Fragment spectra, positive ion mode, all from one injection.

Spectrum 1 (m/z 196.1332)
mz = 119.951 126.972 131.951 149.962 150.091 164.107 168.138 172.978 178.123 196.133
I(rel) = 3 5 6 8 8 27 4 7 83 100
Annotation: Composition C11H18NO2+; not identified further. This scan alone may not settle the call. Eluted at 369 s.
Peaks:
  196.133 = precursor
  178.123 = C11H16NO+ (H2O lost)
  168.138 = C10H18NO+ (CO lost)
  164.107 = C10H14NO+ (CH4O lost)
  150.091 = C9H12NO+ (C2H6O lost)

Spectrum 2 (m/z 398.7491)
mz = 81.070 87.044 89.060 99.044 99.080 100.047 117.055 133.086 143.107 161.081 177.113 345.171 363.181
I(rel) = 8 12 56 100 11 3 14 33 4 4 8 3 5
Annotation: By mass alone: 133.086 C6H13O3+, 117.055 C5H9O3+, 99.080 C6H11O+, 99.044 C5H7O2+, 89.060 C4H9O2+, 87.044 C4H7O2+, 81.070 C6H9+. No formula scored well. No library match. Eluted at 367 s.

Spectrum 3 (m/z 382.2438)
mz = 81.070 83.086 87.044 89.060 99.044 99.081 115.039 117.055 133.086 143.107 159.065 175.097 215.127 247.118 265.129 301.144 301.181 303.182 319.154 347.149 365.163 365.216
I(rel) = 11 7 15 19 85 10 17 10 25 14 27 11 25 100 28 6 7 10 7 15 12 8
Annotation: C17H36NO8+; most likely C17H32O8 as [M+NH4]+. No structure assigned. Eluted at 369 s.
Peaks:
  365.216 = C17H33O8+ (NH3 lost)
  265.129 = C11H21O7+
  175.097 = C8H15O4+
  159.065 = C7H11O4+
  143.107 = C8H15O2+
  133.086 = C6H13O3+
  117.055 = C5H9O3+
  115.039 = C5H7O3+
  99.081 = C6H11O+
  99.044 = C5H7O2+
  89.060 = C4H9O2+
  87.044 = C4H7O2+
  83.086 = C6H11+
  81.070 = C6H9+

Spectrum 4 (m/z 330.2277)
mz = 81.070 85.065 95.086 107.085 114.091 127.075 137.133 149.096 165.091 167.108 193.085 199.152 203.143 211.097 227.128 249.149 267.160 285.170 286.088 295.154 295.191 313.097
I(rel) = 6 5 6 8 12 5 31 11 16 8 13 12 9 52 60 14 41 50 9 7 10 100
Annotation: C17H32NO5+; most likely C17H28O5 as [M+NH4]+. No structure assigned. Eluted at 374 s.
Peaks:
  295.191 = C17H27O4+ (H2O + NH3 lost)
  285.170 = C15H25O5+ (C2H7N lost)
  267.160 = C15H23O4+ (C2H9NO lost)
  249.149 = C15H21O3+ (C2H11NO2 lost)
  227.128 = C12H19O4+
  203.143 = C14H19O+
  167.108 = C10H15O2+
  165.091 = C10H13O2+
  149.096 = C10H13O+
  137.133 = C10H17+
  127.075 = C7H11O2+
  107.085 = C8H11+
  95.086 = C7H11+
  85.065 = C5H9O+
  81.070 = C6H9+

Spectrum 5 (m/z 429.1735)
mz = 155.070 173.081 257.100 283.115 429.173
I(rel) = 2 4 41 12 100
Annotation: [M+Na]+ of C18H30O10; a weak lead is O=C(O)CCCCC(=O)OCCOCCOCCOC(=O)CCCCC(=O)O or something close to it. Eluted at 358 s.
Possible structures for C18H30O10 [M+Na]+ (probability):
  O=C(O)CCCCC(=O)OCCOCCOCCOC(=O)CCCCC(=O)O: 0.38
  something else: 0.62
Peaks:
  429.173 = precursor
  283.115 = C12H20NaO6+
  257.100 = C10H18NaO6+
  173.081 = C8H13O4+
  155.070 = C8H11O3+

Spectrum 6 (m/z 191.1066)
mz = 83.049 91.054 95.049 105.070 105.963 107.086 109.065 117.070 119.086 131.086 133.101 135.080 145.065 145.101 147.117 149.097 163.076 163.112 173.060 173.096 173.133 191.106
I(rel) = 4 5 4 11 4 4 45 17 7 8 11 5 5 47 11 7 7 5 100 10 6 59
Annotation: Composition C12H15O2+; not identified further. Eluted at 371 s.
Peaks:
  191.106 = precursor
  173.096 = C12H13O+ (H2O lost)
  163.112 = C11H15O+ (CO lost)
  163.076 = C10H11O2+ (C2H4 lost)
  149.097 = C10H13O+ (C2H2O lost)
  147.117 = C11H15+ (CO2 lost)
  145.101 = C11H13+ (CH2O2 lost)
  145.065 = C10H9O+ (C2H6O lost)
  135.080 = C9H11O+ (C3H4O lost)
  133.101 = C10H13+ (C2H2O2 lost)
  131.086 = C10H11+ (C2H4O2 lost)
  119.086 = C9H11+ (C3H4O2 lost)
  117.070 = C9H9+ (C3H6O2 lost)
  109.065 = C7H9O+ (C5H6O lost)
  105.070 = C8H9+ (C4H6O2 lost)
  95.049 = C6H7O+ (C6H8O lost)
  91.054 = C7H7+
  83.049 = C5H7O+

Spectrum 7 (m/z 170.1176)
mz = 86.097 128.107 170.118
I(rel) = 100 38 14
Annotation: C9H16NO2+; most likely C9H15NO2 as [M+H]+. No structure assigned. Eluted at 366 s.
Peaks:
  170.118 = precursor
  128.107 = C7H14NO+ (C2H2O lost)
  86.097 = C5H12N+ (C4H4O2 lost)

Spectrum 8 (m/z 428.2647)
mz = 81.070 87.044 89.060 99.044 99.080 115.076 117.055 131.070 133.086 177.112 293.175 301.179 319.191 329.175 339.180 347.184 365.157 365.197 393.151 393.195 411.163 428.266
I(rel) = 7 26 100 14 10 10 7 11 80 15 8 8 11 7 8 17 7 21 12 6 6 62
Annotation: C22H38NO7+; most likely C22H34O7 as [M+NH4]+. No structure assigned. Eluted at 367 s.
Peaks:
  428.266 = precursor
  365.197 = C20H29O6+ (C2H9NO lost)
  339.180 = C18H27O6+ (C4H11NO lost)
  329.175 = C20H25O4+ (C2H13NO3 lost)
  319.191 = C19H27O4+
  301.179 = C19H25O3+
  293.175 = C17H25O4+
  177.112 = C8H17O4+
  133.086 = C6H13O3+
  131.070 = C6H11O3+
  117.055 = C5H9O3+
  115.076 = C6H11O2+
  99.080 = C6H11O+
  99.044 = C5H7O2+
  89.060 = C4H9O2+
  87.044 = C4H7O2+
  81.070 = C6H9+

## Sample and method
Source given for the study: environmental samples
Mass spectrometer: Q Exactive
Material: reef water dissolved organic matter
Setting: coral reef
Title: Moorea2021 Diel PearlJam Recharge
Keywords: Coral reefs, DOM
Repository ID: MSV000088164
